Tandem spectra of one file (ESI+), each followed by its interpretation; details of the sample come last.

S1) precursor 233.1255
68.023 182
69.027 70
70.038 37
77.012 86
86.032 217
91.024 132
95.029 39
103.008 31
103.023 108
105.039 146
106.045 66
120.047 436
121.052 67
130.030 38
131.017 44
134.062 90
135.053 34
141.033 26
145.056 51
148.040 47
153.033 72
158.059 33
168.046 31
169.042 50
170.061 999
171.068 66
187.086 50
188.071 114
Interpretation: Composition C11H18N2NaO2+; not identified further. This ion alone may not settle the call. Much of the strong signal is not assigned to this ion. tR 1.1 min.

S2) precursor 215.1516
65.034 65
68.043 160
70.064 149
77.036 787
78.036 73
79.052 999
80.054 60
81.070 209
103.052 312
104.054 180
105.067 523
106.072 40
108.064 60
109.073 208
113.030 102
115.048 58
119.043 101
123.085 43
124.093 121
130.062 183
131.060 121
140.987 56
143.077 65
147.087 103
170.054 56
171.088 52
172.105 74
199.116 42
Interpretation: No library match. No formula scored well. Fragments with one fitting formula: 70.064 C4H8N+. tR 1.4 min.

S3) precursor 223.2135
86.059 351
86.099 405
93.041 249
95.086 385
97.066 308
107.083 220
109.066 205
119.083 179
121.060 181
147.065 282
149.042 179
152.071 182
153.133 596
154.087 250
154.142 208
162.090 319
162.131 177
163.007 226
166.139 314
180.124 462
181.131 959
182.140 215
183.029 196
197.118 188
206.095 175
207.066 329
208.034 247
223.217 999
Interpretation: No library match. No formula scored well. tR 1.9 min.

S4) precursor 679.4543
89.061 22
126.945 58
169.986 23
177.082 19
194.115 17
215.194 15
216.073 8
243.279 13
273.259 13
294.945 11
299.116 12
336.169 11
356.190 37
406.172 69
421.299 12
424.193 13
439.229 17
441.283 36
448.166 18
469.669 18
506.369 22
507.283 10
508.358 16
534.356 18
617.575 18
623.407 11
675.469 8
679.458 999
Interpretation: Composition C33H68NaO12+; not identified further. This ion alone may not settle the call. tR 2.2 min.

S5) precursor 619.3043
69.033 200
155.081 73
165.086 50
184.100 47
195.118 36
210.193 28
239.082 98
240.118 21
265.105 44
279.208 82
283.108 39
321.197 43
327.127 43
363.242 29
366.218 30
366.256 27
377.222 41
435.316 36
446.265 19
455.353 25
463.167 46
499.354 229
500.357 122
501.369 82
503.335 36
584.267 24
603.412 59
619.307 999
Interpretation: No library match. No formula scored well. Mass differences fit H2O + NH3 to 584.267. tR 2.2 min.

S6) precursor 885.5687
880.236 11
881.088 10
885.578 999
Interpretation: Ion formula probably C42H86NaO17+. This ion alone may not settle the call. tR 2.3 min.

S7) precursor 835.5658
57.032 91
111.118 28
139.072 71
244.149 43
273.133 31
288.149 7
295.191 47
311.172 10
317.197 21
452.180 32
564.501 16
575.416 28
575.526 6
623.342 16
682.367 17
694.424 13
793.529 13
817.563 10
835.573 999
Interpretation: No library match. No formula scored well. Fragments with one fitting formula: 111.118 C8H15+, 57.032 C3H5O+. tR 2.7 min.

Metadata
Species: Antarctic bacteria
MS platform: Agilent QTOF
Medium: M1
Treatment: sodium nitroprusside (SNP)
Study: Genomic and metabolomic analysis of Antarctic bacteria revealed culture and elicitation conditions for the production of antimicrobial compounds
Tags: Metabolome, Antarctic, Bacteria
